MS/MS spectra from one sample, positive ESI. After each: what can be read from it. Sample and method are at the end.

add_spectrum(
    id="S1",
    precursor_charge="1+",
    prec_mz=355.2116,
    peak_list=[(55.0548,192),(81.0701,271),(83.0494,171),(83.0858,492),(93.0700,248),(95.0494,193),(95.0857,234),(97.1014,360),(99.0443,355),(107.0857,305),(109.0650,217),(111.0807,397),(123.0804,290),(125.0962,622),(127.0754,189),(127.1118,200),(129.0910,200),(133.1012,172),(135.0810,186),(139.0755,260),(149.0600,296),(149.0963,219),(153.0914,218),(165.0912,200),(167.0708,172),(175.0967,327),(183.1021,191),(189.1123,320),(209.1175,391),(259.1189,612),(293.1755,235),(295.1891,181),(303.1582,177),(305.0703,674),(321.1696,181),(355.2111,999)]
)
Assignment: Ion formula probably C19H31O6+. Estimated probability 0.77. Observed at 2.8 min.
Assigned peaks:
  355.2111 C19H31O6+ precursor
  321.1696 C18H25O5+ loss of CH6O
  303.1582 C18H23O4+ loss of CH8O2
  293.1755 C17H25O4+ loss of C2H6O2
  259.1189 C12H19O6+ loss of C7H12
  209.1175 C12H17O3+ loss of C7H14O3
  189.1123 C9H17O4+ loss of C10H14O2
  183.1021 C10H15O3+ loss of C9H16O3
  175.0967 C8H15O4+ loss of C11H16O2
  167.0708 C9H11O3+ loss of C10H20O3
  165.0912 C10H13O2+ loss of C9H18O4
  153.0914 C9H13O2+
  149.0963 C10H13O+
  149.0600 C9H9O2+
  139.0755 C8H11O2+
  135.0810 C9H11O+
  133.1012 C10H13+
  129.0910 C7H13O2+
  127.1118 C8H15O+
  127.0754 C7H11O2+
  125.0962 C8H13O+
  123.0804 C8H11O+
  111.0807 C7H11O+
  109.0650 C7H9O+
  107.0857 C8H11+
  99.0443 C5H7O2+
  97.1014 C7H13+
  95.0857 C7H11+
  95.0494 C6H7O+
  93.0700 C7H9+
  83.0858 C6H11+
  83.0494 C5H7O+
  81.0701 C6H9+
  55.0548 C4H7+

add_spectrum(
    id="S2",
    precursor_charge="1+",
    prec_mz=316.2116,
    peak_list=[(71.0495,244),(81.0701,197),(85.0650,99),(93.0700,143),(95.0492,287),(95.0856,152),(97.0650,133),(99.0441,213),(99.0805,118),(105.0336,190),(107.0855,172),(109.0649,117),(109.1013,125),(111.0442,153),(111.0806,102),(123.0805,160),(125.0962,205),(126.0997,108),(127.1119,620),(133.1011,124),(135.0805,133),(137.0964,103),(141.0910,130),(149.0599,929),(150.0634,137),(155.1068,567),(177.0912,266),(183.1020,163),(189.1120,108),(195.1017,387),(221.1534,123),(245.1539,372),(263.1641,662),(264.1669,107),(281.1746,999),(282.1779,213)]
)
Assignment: Likely formula C16H26O5 ([M+NH4]+, ion C16H30NO5+). Estimated probability 0.76. Observed at 2.7 min.
Assigned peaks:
  281.1746 C16H25O4+ loss of H2O + NH3
  263.1641 C16H23O3+ loss of 2 H2O + NH3
  245.1539 C16H21O2+ loss of H9NO3
  221.1534 C14H21O2+ loss of C2H9NO3
  189.1120 C9H17O4+ loss of C7H13NO
  183.1020 C10H15O3+ loss of C6H15NO2
  155.1068 C9H15O2+ loss of C7H15NO3
  149.0599 C9H9O2+ loss of C7H21NO3
  141.0910 C8H13O2+ loss of C8H17NO3
  137.0964 C9H13O+ loss of C7H17NO4
  135.0805 C9H11O+ loss of C7H19NO4
  133.1011 C10H13+ loss of C6H17NO5
  127.1119 C8H15O+ loss of C8H15NO4
  125.0962 C8H13O+ loss of C8H17NO4
  123.0805 C8H11O+ loss of C8H19NO4
  111.0806 C7H11O+
  111.0442 C6H7O2+
  109.1013 C8H13+
  109.0649 C7H9O+
  107.0855 C8H11+
  105.0336 C7H5O+
  99.0805 C6H11O+
  99.0441 C5H7O2+
  97.0650 C6H9O+
  95.0856 C7H11+
  95.0492 C6H7O+
  93.0700 C7H9+
  85.0650 C5H9O+
  81.0701 C6H9+
  71.0495 C4H7O+

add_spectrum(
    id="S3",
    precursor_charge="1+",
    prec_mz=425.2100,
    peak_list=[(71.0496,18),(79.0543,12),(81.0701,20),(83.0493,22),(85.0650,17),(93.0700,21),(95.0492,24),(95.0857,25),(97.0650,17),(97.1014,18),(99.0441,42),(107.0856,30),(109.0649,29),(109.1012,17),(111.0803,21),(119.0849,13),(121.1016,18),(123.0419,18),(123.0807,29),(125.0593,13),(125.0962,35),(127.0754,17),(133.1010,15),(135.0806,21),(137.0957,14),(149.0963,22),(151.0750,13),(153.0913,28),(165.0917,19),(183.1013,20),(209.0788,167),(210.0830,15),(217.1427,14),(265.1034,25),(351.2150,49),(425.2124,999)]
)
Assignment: Fragments with one fitting formula: 149.0963 C10H13O+, 133.1010 C10H13+, 123.0807 C8H11O+, 121.1016 C9H13+, 119.0849 C9H11+, 109.1012 C8H13+, 107.0856 C8H11+, 97.1014 C7H13+, 97.0650 C6H9O+, 95.0857 C7H11+, 93.0700 C7H9+, 85.0650 C5H9O+, 83.0493 C5H7O+, 81.0701 C6H9+, 79.0543 C6H7+, 71.0496 C4H7O+. No confident formula. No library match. Observed at 2.8 min.

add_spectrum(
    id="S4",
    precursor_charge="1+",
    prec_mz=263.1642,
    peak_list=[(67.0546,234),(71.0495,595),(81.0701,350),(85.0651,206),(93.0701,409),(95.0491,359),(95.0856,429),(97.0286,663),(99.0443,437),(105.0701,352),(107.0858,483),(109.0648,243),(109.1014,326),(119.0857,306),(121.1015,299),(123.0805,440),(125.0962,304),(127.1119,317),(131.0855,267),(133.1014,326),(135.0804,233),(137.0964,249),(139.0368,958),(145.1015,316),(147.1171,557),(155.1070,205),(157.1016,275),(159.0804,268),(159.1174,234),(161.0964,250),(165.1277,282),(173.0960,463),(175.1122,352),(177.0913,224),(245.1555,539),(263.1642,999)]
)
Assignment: The ion is C16H23O3+. Estimated probability 1.00. Observed at 2.8 min.
Assigned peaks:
  263.1642 C16H23O3+ precursor
  177.0913 C11H13O2+ loss of C5H10O
  175.1122 C12H15O+ loss of C4H8O2
  173.0960 C12H13O+ loss of C4H10O2
  165.1277 C11H17O+ loss of C5H6O2
  161.0964 C11H13O+ loss of C5H10O2
  159.1174 C12H15+ loss of C4H8O3
  159.0804 C11H11O+ loss of C5H12O2
  157.1016 C12H13+ loss of C4H10O3
  155.1070 C9H15O2+ loss of C7H8O
  147.1171 C11H15+ loss of C5H8O3
  145.1015 C11H13+ loss of C5H10O3
  137.0964 C9H13O+ loss of C7H10O2
  135.0804 C9H11O+ loss of C7H12O2
  133.1014 C10H13+ loss of C6H10O3
  131.0855 C10H11+ loss of C6H12O3
  127.1119 C8H15O+ loss of C8H8O2
  125.0962 C8H13O+ loss of C8H10O2
  123.0805 C8H11O+ loss of C8H12O2
  121.1015 C9H13+ loss of C7H10O3
  119.0857 C9H11+ loss of C7H12O3
  109.1014 C8H13+ loss of C8H10O3
  109.0648 C7H9O+ loss of C9H14O2
  107.0858 C8H11+ loss of C8H12O3
  105.0701 C8H9+ loss of C8H14O3
  99.0443 C5H7O2+ loss of C11H16O
  97.0286 C5H5O2+ loss of C11H18O
  95.0856 C7H11+ loss of C9H12O3
  95.0491 C6H7O+ loss of C10H16O2
  93.0701 C7H9+ loss of C9H14O3
  85.0651 C5H9O+ loss of C11H14O2
  81.0701 C6H9+ loss of C10H14O3
  71.0495 C4H7O+ loss of C12H16O2
  67.0546 C5H7+ loss of C11H16O3

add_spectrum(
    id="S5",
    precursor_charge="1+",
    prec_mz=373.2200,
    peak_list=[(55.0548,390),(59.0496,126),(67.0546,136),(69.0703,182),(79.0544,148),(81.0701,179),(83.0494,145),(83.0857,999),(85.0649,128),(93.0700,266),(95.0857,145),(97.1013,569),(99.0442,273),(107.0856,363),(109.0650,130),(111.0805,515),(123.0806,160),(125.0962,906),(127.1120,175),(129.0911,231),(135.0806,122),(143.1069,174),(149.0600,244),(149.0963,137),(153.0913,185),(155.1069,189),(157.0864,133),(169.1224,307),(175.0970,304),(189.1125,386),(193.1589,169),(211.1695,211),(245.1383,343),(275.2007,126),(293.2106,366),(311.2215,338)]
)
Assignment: Likely formula C19H32O7 ([M+H]+, ion C19H33O7+). Estimated probability 0.71. Observed at 2.8 min.
Assigned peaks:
  311.2215 C18H31O4+ loss of CH2O3
  293.2106 C18H29O3+ loss of CH4O4
  275.2007 C18H27O2+ loss of CH6O5
  245.1383 C12H21O5+ loss of C7H12O2
  211.1695 C13H23O2+ loss of C6H10O5
  193.1589 C13H21O+ loss of C6H12O6
  189.1125 C9H17O4+ loss of C10H16O3
  175.0970 C8H15O4+ loss of C11H18O3
  169.1224 C10H17O2+
  157.0864 C8H13O3+
  155.1069 C9H15O2+
  153.0913 C9H13O2+
  149.0963 C10H13O+
  149.0600 C9H9O2+
  143.1069 C8H15O2+
  135.0806 C9H11O+
  129.0911 C7H13O2+
  127.1120 C8H15O+
  125.0962 C8H13O+
  123.0806 C8H11O+
  111.0805 C7H11O+
  109.0650 C7H9O+
  107.0856 C8H11+
  99.0442 C5H7O2+
  97.1013 C7H13+
  95.0857 C7H11+
  93.0700 C7H9+
  85.0649 C5H9O+
  83.0857 C6H11+
  83.0494 C5H7O+
  81.0701 C6H9+
  79.0544 C6H7+
  69.0703 C5H9+
  67.0546 C5H7+
  59.0496 C3H7O+
  55.0548 C4H7+

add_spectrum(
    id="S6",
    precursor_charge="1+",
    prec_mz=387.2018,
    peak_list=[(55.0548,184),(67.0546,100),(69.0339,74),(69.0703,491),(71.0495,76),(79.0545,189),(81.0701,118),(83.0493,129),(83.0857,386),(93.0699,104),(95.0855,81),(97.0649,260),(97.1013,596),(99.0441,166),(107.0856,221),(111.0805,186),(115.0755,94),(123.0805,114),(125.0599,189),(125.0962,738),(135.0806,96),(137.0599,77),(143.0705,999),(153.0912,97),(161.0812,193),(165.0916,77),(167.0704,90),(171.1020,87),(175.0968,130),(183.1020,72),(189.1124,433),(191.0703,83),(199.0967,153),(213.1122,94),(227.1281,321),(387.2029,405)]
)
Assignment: Likely formula C19H30O8 ([M+H]+, ion C19H31O8+). Estimated probability 0.78. Observed at 2.7 min.
Assigned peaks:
  387.2029 C19H31O8+ precursor
  227.1281 C12H19O4+ loss of C7H12O4
  213.1122 C11H17O4+ loss of C8H14O4
  199.0967 C10H15O4+ loss of C9H16O4
  191.0703 C11H11O3+ loss of C8H20O5
  189.1124 C9H17O4+ loss of C10H14O4
  183.1020 C10H15O3+
  175.0968 C8H15O4+
  171.1020 C9H15O3+
  167.0704 C9H11O3+
  165.0916 C10H13O2+
  161.0812 C7H13O4+
  153.0912 C9H13O2+
  143.0705 C7H11O3+
  137.0599 C8H9O2+
  135.0806 C9H11O+
  125.0962 C8H13O+
  125.0599 C7H9O2+
  123.0805 C8H11O+
  115.0755 C6H11O2+
  111.0805 C7H11O+
  107.0856 C8H11+
  99.0441 C5H7O2+
  97.1013 C7H13+
  97.0649 C6H9O+
  95.0855 C7H11+
  93.0699 C7H9+
  83.0857 C6H11+
  83.0493 C5H7O+
  81.0701 C6H9+
  79.0545 C6H7+
  71.0495 C4H7O+
  69.0703 C5H9+
  69.0339 C4H5O+
  67.0546 C5H7+
  55.0548 C4H7+

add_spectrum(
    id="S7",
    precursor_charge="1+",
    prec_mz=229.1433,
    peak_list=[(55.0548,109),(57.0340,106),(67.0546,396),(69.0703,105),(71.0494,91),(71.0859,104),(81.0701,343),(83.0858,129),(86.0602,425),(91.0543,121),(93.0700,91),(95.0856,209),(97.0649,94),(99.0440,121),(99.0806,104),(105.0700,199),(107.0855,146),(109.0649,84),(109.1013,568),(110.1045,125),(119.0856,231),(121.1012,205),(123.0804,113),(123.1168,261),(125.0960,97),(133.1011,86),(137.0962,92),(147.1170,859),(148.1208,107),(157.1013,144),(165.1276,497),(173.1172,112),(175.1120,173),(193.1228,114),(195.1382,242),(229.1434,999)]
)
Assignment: A weak lead: FA 12:2;O2, C12H20O4, [M+H]+. Estimated probability 0.67. Observed at 2.7 min.
Assigned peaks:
  229.1434 C12H21O4+ precursor
  193.1228 C12H17O2+ loss of 2 H2O
  175.1120 C12H15O+ loss of 3 H2O
  173.1172 C9H17O3+ loss of C3H4O
  165.1276 C11H17O+ loss of CH2O2 + H2O
  157.1013 C12H13+ loss of H8O4
  147.1170 C11H15+ loss of CH6O4
  137.0962 C9H13O+ loss of C3H8O3
  133.1011 C10H13+ loss of C2H8O4
  125.0960 C8H13O+ loss of C4H8O3
  123.1168 C9H15+ loss of C3H6O4
  123.0804 C8H11O+ loss of C4H10O3
  121.1012 C9H13+ loss of C3H8O4
  119.0856 C9H11+ loss of C3H10O4
  109.1013 C8H13+ loss of C4H8O4
  109.0649 C7H9O+ loss of C5H12O3
  107.0855 C8H11+ loss of C4H10O4
  105.0700 C8H9+ loss of C4H12O4
  99.0806 C6H11O+ loss of C6H10O3
  99.0440 C5H7O2+ loss of C7H14O2
  97.0649 C6H9O+ loss of C6H12O3
  95.0856 C7H11+ loss of C5H10O4
  93.0700 C7H9+ loss of C5H12O4
  91.0543 C7H7+ loss of C5H14O4
  83.0858 C6H11+ loss of C6H10O4
  81.0701 C6H9+ loss of C6H12O4
  71.0859 C5H11+ loss of C7H10O4
  71.0494 C4H7O+ loss of C8H14O3
  69.0703 C5H9+ loss of C7H12O4
  67.0546 C5H7+ loss of C7H14O4
  57.0340 C3H5O+ loss of C9H16O3
  55.0548 C4H7+ loss of C8H14O4

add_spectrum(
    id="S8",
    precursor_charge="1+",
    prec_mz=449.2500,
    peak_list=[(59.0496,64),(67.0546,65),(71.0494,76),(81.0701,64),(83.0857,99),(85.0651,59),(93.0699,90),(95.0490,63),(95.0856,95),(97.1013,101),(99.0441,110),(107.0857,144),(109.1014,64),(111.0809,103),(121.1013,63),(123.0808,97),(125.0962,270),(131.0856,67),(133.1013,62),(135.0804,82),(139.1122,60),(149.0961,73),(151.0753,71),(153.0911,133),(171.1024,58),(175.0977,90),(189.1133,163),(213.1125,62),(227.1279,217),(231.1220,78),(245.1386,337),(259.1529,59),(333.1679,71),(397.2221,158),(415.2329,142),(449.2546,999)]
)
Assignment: Fragments with one fitting formula: 171.1024 C9H15O3+, 139.1122 C9H15O+, 133.1013 C10H13+, 131.0856 C10H11+, 123.0808 C8H11O+, 121.1013 C9H13+, 111.0809 C7H11O+, 109.1014 C8H13+, 107.0857 C8H11+, 97.1013 C7H13+, 95.0856 C7H11+, 93.0699 C7H9+, 85.0651 C5H9O+, 83.0857 C6H11+, 81.0701 C6H9+, 71.0494 C4H7O+, 67.0546 C5H7+, 59.0496 C3H7O+. Candidate ion formulas, none certain: C20H37N2O9+ 0.47; C23H38NaO7+ 0.13. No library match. Observed at 2.8 min.

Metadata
Species: Homo sapiens
Mass spectrometer: Q Exactive
Study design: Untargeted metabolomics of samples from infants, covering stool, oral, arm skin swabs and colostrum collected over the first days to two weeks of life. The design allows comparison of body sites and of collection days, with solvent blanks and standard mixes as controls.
Time: day 0
Extract: ethanol-water (9:1)
Method: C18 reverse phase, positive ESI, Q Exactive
Material: arm skin swab
